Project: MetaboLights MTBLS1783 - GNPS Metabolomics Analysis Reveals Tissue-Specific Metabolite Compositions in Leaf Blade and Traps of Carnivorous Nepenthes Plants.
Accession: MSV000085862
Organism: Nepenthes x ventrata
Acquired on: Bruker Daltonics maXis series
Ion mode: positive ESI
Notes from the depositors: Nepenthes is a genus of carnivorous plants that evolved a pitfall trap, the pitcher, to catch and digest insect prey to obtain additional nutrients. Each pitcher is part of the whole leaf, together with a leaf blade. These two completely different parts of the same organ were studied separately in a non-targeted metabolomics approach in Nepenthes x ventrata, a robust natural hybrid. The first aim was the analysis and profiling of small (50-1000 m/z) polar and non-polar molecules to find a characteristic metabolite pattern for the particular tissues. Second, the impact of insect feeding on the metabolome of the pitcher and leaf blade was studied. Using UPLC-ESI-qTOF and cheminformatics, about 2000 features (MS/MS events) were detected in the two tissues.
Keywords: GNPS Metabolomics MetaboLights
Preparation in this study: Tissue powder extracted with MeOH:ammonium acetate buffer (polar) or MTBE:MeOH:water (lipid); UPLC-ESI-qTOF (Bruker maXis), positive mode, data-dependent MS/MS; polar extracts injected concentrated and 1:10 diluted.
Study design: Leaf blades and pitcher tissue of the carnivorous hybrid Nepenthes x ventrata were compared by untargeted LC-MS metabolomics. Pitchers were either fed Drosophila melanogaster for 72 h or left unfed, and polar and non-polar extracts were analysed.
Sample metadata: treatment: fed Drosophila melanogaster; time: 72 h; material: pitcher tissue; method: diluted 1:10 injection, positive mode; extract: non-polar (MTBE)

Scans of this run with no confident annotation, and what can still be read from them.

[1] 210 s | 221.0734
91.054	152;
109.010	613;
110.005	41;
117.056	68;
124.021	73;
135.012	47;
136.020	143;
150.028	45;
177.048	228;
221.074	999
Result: Likely 2-(4-Morpholinyl)benzothiazole, c1ccc2sc(N3CCOCC3)nc2c1 or a close isomer (C11H12N2OS, [M+H]+). (p = 0.75).
Fragment ions: 221.074 = precursor; 177.048 = C9H9N2S+ loss of C2H4O; 136.020 = C7H6NS+ loss of C4H7NO; 124.021 = C6H6NS+ loss of C5H7NO; 117.056 = C8H7N+•; 110.005 = C5H4NS+; 109.010 = C6H5S+; 91.054 = C7H7+
Chance of each structure for C11H12N2OS [M+H]+: 2-(4-Morpholinyl)benzothiazole, c1ccc2sc(N3CCOCC3)nc2c1 (0.43); 4-(1,2-benzothiazol-3-yl)morpholine, c1ccc2c(N3CCOCC3)nsc2c1 (0.06); other (0.51)

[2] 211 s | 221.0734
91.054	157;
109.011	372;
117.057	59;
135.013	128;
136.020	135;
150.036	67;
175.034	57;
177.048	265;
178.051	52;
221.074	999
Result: Tentatively 2-(4-Morpholinyl)benzothiazole, c1ccc2sc(N3CCOCC3)nc2c1 (C11H12N2OS, [M+H]+). Likely class: Benzothiazoles. (p = 0.60).
Fragment ions: 221.074 = precursor; 177.048 = C9H9N2S+ loss of C2H4O; 135.013 = C7H5NS+•; 117.057 = C8H7N+•; 109.011 = C6H5S+; 91.054 = C7H7+
Chance of each structure for C11H12N2OS [M+H]+: 2-(4-Morpholinyl)benzothiazole, c1ccc2sc(N3CCOCC3)nc2c1 (0.60); 4-(1,2-benzothiazol-3-yl)morpholine, c1ccc2c(N3CCOCC3)nsc2c1 (0.05); other (0.35)

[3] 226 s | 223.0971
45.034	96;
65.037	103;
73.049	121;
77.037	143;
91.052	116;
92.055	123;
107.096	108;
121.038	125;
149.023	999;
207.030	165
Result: [M+H]+ of C12H14O4, probably Diethyl phthalate, CCOC(=O)c1ccccc1C(=O)OCC. A better scan would help confirm this. (p = 0.75).
Fragment ions: 149.023 = C8H5O3+ loss of C4H10O; 65.037 = C5H5+; 45.034 = C2H5O+
Chance of each structure for C12H14O4 [M+H]+: Diethyl phthalate, CCOC(=O)c1ccccc1C(=O)OCC (0.75); other (0.25)

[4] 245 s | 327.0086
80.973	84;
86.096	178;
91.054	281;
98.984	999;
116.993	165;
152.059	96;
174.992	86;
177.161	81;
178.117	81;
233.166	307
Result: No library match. No confident formula. Fragments with one fitting formula: 91.054 C7H7+, 86.096 C5H12N+. Often a marker: 91.054 (benzyl or tropylium), 86.096 (leucine or isoleucine immonium); isomers are possible.

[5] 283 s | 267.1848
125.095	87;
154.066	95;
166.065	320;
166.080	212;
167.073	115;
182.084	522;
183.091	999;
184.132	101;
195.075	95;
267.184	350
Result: C18H23N2+; most likely C18H22N2 as [M+H]+. No structure assigned. (p = 0.84).
Fragment ions: 267.184 = precursor; 183.091 = C12H11N2+ loss of C6H12; 182.084 = C12H10N2+•; 167.073 = C12H9N+•; 166.065 = C12H8N+

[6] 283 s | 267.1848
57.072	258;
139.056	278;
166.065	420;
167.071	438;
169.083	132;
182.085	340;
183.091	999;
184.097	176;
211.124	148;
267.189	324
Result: Ion formula C18H23N2+; adduct and structure open. A better scan would help confirm this.

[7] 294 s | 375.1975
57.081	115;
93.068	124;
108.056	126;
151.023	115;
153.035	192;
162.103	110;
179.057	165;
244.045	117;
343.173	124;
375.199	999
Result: Tentative composition C22H31O3S+. A better scan would help confirm this.

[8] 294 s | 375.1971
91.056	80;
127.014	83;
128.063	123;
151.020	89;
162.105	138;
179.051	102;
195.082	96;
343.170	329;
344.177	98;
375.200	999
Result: Tentative composition C22H31O3S+.

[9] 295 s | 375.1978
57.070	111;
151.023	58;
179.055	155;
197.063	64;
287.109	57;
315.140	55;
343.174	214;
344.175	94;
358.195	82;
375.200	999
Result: Tentative composition C22H31O3S+. A better scan would help confirm this.

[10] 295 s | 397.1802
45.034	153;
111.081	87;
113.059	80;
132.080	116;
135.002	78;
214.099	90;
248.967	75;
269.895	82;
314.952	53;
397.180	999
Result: Tentative composition C22H30NaO3S+. This ion alone may not settle the call. (p = 0.79).
Fragment ions: 397.180 = precursor; 113.059 = C6H9O2+; 111.081 = C7H11O+; 45.034 = C2H5O+

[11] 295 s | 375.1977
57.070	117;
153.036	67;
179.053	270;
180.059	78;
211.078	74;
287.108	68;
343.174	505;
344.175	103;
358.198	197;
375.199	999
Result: Tentative composition C22H31O3S+. A better scan would help confirm this.

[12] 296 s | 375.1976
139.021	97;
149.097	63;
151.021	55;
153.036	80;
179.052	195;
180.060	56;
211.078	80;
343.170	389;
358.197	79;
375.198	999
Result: Reads as iron adduct ion (FeC18H38NOCl+). (p = 0.62)

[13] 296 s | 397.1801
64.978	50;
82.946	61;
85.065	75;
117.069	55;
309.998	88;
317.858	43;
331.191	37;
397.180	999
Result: Tentative composition C22H30NaO3S+. This ion alone may not settle the call.

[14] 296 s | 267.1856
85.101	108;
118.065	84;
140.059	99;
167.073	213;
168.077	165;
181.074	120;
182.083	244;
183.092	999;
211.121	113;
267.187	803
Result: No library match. Formula candidates: C18H23N2+ (39% of fragment height). Fragments with one fitting formula: 118.065 C8H8N+, 85.101 C6H13+.

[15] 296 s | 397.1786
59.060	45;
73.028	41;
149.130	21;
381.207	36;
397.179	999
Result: Tentative composition C22H30NaO3S+. This ion alone may not settle the call.

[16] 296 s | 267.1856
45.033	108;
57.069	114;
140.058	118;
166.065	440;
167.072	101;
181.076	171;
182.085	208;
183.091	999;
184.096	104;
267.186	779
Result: C18H23N2+; most likely C18H22N2 as [M+H]+. No structure assigned. (p = 0.90).
Fragment ions: 267.186 = precursor; 183.091 = C12H11N2+ loss of C6H12; 181.076 = C12H9N2+ loss of C6H14; 167.072 = C12H9N+•; 166.065 = C12H8N+; 57.069 = C4H9+

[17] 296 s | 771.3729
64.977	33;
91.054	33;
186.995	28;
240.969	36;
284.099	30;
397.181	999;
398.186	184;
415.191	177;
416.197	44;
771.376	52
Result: Tentative composition C44H60NaO6S2+. This ion alone may not settle the call. (p = 0.57)

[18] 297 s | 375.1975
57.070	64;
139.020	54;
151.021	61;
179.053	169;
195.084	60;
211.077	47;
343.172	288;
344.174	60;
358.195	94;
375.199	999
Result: Reads as iron adduct ion (FeC18H38NOCl+). (p = 0.62)

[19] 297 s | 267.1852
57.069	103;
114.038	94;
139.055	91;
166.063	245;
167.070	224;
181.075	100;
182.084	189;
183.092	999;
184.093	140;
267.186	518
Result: C18H23N2+; most likely C18H22N2 as [M+H]+. No structure assigned. A better scan would help confirm this. (p = 0.71).
Fragment ions: 267.186 = precursor; 183.092 = C12H11N2+ loss of C6H12; 182.084 = C12H10N2+•; 181.075 = C12H9N2+ loss of C6H14; 57.069 = C4H9+

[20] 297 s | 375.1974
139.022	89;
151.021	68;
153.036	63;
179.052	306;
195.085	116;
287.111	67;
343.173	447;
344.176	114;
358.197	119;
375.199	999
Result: Reads as iron adduct ion (FeC18H38NOCl+). (p = 0.62)

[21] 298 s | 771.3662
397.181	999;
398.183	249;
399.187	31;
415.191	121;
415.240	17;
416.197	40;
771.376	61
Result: Tentative composition C44H60NaO6S2+. This ion alone may not settle the call. (p = 0.69)

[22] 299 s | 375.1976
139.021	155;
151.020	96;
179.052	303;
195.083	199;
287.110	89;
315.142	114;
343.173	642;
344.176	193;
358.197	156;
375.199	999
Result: C22H31O3S+; most likely C22H30O3S as [M+H]+. No structure assigned. (p = 0.71).
Fragment ions: 375.199 = precursor; 358.197 = C22H30O2S+•; 343.173 = C21H27O2S+ loss of CH4O; 315.142 = C19H23O2S+ loss of C3H8O; 287.110 = C17H19O2S+ loss of C5H12O; 195.083 = C11H15OS+; 179.052 = C10H11OS+; 151.020 = C8H7OS+; 139.021 = C7H7OS+
Chance of each structure for C22H30O3S [M+H]+: Cc1cc(Sc2cc(C)c(O)c(C(C)(C)CO)c2)cc(C(C)(C)C)c1O (in silico) (0.09); Cc1cc(S(=O)c2cc(C)c(O)c(C(C)(C)C)c2)cc(C(C)(C)C)c1O (0.06); other (0.85)

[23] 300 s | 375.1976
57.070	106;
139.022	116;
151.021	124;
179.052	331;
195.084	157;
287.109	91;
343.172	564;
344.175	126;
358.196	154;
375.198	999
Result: Reads as iron adduct ion (FeC18H38NOCl+). (p = 0.62)

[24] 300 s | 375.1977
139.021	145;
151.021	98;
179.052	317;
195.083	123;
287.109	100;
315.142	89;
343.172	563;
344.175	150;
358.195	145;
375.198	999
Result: Reads as iron adduct ion (FeC18H38NOCl+). (p = 0.62)

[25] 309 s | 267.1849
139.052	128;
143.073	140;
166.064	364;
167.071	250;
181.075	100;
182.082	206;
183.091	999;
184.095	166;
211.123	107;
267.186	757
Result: C18H23N2+; most likely C18H22N2 as [M+H]+. No structure assigned. A better scan would help confirm this. (p = 0.76).
Fragment ions: 267.186 = precursor; 211.123 = C14H15N2+ loss of C4H8; 183.091 = C12H11N2+ loss of C6H12; 181.075 = C12H9N2+ loss of C6H14; 166.064 = C12H8N+; 143.073 = C10H9N+•

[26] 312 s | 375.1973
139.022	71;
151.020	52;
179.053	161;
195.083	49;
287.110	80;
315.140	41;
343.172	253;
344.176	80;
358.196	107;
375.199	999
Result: Reads as iron adduct ion (FeC18H38NOCl+). (p = 0.62)

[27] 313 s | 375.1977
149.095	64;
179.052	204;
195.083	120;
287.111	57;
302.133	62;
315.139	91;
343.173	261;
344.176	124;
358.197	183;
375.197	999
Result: Reads as iron adduct ion (FeC18H38NOCl+). (p = 0.62)

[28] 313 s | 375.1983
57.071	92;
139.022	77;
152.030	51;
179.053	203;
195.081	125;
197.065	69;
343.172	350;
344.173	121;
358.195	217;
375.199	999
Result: Reads as iron adduct ion (FeC18H38NOCl+). (p = 0.62)

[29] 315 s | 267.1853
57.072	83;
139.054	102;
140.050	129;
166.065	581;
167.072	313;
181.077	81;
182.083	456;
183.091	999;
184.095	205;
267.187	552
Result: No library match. Formula candidates: C18H23N2+ (64% of fragment height). If right, neutral C18H22N2, [M+H]+. If C18H23N2+: main product ions: 183.091 C12H11N2+, 166.065 C12H8N+, 140.050 C10H6N+, 139.054 C11H7+.

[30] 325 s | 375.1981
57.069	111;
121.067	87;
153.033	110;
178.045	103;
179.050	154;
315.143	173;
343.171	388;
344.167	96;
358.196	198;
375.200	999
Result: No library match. No confident formula. Fragments with one fitting formula: 57.069 C4H9+.

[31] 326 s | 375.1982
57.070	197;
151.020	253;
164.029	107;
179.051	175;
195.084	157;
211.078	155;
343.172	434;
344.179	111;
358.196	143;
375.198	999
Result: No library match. No confident formula. Losses from the precursor: CH4O to 343.172. Fragments with one fitting formula: 57.070 C4H9+.

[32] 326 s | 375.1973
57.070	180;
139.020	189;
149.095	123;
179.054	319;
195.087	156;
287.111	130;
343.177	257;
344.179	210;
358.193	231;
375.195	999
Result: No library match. No confident formula. Fragments with one fitting formula: 57.070 C4H9+.

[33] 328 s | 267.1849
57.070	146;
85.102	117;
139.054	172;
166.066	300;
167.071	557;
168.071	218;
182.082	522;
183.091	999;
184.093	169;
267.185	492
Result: C18H23N2+; most likely C18H22N2 as [M+H]+. No structure assigned. A better scan would help confirm this. (p = 0.81).
Fragment ions: 267.185 = precursor; 183.091 = C12H11N2+ loss of C6H12; 182.082 = C12H10N2+•; 139.054 = C11H7+; 85.102 = C6H13+; 57.070 = C4H9+

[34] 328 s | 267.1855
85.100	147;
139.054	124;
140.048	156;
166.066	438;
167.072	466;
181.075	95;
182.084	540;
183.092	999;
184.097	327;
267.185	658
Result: C18H23N2+; most likely C18H22N2 as [M+H]+. No structure assigned. A better scan would help confirm this. (p = 0.81).
Fragment ions: 267.185 = precursor; 183.092 = C12H11N2+ loss of C6H12; 182.084 = C12H10N2+•; 181.075 = C12H9N2+ loss of C6H14; 167.072 = C12H9N+•; 139.054 = C11H7+; 85.100 = C6H13+
